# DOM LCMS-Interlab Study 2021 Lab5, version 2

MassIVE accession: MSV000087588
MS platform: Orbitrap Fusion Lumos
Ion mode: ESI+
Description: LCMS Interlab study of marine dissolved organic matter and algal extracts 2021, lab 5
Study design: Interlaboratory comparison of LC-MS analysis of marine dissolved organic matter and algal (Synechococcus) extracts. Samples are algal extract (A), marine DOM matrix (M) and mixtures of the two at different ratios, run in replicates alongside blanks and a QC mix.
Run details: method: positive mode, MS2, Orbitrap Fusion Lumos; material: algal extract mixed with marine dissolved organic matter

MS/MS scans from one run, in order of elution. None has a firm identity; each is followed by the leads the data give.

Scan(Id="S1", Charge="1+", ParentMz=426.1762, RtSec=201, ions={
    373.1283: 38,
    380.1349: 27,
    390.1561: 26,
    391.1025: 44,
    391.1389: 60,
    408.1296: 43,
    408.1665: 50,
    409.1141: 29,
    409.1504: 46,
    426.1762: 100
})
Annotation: The ion is C20H28NO9+.

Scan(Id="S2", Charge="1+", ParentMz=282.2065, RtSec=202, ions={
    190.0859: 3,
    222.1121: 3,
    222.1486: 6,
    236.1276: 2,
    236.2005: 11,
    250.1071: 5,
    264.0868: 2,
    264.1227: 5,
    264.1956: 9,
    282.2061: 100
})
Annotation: The ion is C16H28NO3+.

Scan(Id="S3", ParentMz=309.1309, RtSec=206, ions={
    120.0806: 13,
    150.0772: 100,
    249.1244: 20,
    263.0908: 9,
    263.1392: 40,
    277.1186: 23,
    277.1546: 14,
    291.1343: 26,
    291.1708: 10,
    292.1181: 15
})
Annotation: Small ions: 150.0772 C6H8N5+, 120.0806 C8H10N+. No formula scored well. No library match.
